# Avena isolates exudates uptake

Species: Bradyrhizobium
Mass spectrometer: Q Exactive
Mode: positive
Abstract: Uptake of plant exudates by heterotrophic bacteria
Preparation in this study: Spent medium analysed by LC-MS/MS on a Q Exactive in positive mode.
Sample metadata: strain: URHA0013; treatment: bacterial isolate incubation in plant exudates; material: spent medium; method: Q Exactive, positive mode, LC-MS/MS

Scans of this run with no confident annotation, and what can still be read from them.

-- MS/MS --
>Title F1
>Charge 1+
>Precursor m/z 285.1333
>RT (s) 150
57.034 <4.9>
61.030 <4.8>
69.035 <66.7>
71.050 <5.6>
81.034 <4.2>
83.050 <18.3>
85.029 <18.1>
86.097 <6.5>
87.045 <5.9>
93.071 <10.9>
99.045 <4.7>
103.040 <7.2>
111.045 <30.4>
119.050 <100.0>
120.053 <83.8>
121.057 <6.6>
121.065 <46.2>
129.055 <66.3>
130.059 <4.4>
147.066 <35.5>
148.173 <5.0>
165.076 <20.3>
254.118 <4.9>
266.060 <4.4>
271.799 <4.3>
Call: Low-mass fragments fit 165.076 C6H13O5+, 147.066 C6H11O4+, 129.055 C6H9O3+, 121.065 C8H9O+, 111.045 C6H7O2+, 103.040 C4H7O3+, 93.071 C7H9+, 87.045 C4H7O2+, 86.097 C5H12N+. No confident formula. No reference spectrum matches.

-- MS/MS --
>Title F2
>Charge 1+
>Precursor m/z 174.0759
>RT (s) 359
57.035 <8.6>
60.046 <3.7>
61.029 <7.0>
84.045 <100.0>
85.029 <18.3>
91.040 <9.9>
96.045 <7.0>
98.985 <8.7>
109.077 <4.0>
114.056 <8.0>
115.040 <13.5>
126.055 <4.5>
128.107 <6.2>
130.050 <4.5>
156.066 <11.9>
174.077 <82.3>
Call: Low-mass fragments fit 156.066 C7H10NO3+, 115.040 C5H7O3+, 114.056 C5H8NO2+, 85.029 C4H5O2+, 84.045 C4H6NO+. Often a marker: 84.045 (glutamate or glutamine fragment); isomers are possible. No confident formula. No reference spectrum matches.

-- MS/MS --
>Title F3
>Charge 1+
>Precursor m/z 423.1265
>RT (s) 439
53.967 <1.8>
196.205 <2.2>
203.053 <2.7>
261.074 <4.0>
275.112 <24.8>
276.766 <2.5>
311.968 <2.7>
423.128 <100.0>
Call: No confident formula. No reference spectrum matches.

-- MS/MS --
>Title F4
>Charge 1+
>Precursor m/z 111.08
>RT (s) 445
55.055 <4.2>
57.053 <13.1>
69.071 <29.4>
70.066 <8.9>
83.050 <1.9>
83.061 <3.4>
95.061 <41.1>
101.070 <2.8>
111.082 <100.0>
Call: Low-mass fragments fit 95.061 C5H7N2+, 83.061 C4H7N2+. No confident formula. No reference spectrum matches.

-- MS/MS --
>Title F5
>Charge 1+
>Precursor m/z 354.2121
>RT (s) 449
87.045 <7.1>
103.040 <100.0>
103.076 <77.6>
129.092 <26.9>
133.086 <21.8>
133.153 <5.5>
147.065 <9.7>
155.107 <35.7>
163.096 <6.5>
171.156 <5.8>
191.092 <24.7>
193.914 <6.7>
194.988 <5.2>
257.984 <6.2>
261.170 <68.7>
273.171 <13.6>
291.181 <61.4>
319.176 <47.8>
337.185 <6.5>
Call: Low-mass fragments fit 155.107 C9H15O2+, 133.086 C6H13O3+, 129.092 C7H13O2+, 103.076 C5H11O2+, 103.040 C4H7O3+. Often a marker: 133.086 (polyethylene glycol unit); isomers are possible. No confident formula. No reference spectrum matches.

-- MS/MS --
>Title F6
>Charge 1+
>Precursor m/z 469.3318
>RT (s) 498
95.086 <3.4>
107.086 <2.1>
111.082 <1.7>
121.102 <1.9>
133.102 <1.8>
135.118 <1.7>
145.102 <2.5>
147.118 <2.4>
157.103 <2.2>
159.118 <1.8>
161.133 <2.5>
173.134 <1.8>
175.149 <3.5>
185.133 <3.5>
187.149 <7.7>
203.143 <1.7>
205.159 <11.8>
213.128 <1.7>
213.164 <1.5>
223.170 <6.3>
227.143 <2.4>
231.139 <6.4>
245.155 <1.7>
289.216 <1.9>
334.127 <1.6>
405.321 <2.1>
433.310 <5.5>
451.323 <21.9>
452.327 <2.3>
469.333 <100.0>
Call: Low-mass fragments fit 161.133 C12H17+, 159.118 C12H15+, 145.102 C11H13+, 135.118 C10H15+, 133.102 C10H13+, 121.102 C9H13+, 107.086 C8H11+, 95.086 C7H11+. No confident formula. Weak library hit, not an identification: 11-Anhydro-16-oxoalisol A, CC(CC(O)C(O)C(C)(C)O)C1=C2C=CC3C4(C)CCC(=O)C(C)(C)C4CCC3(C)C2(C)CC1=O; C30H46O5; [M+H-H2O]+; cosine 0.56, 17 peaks.

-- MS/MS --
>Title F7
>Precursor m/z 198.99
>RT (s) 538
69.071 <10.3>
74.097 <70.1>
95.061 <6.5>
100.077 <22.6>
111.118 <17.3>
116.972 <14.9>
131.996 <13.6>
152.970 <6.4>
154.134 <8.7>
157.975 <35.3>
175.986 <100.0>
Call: No confident formula. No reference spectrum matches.

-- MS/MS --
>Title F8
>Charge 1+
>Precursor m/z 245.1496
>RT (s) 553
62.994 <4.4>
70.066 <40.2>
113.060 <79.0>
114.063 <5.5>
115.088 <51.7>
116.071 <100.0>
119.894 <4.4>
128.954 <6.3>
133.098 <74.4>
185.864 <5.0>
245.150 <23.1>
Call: Low-mass fragments fit 133.098 C5H13N2O2+, 116.071 C5H10NO2+, 115.088 C5H11N2O+, 113.060 C6H9O2+. No confident formula. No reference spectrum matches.

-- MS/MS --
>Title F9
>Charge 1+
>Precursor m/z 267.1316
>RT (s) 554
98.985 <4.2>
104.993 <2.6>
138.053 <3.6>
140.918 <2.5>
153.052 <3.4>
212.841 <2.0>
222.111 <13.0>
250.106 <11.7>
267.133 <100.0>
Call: No confident formula. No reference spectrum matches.

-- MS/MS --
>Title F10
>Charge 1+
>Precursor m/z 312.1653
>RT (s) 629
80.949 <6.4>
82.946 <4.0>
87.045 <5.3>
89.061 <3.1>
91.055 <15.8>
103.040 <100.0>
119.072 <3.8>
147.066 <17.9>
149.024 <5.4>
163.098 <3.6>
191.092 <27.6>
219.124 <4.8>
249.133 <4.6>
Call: Low-mass fragments fit 103.040 C4H7O3+. No confident formula. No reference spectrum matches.

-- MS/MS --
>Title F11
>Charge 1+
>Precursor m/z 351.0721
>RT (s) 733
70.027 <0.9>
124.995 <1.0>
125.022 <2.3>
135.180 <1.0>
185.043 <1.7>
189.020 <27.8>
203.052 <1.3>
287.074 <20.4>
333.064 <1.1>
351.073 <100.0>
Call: No confident formula. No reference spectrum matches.

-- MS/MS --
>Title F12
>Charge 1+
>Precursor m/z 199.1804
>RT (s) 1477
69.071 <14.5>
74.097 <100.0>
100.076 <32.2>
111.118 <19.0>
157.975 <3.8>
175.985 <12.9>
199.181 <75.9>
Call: Low-mass fragments fit 111.118 C8H15+, 100.076 C5H10NO+, 74.097 C4H12N+. No confident formula. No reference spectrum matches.

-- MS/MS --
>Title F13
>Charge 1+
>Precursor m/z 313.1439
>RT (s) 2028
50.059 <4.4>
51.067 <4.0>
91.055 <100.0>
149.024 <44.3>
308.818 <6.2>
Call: Low-mass fragments fit 91.055 C7H7+. Often a marker: 91.055 (benzyl or tropylium); isomers are possible. No confident formula. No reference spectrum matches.

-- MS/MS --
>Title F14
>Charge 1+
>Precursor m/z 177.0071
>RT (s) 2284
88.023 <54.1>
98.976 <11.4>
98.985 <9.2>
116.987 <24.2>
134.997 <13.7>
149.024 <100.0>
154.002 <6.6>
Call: Likely calcium adduct ion: CaC4H9O5+.

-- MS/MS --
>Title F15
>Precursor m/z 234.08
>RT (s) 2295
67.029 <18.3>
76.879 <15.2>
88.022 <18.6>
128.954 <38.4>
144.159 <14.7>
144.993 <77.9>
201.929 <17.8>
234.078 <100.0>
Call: Low-mass fragments fit 67.029 C3H3N2+. No confident formula. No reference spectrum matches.
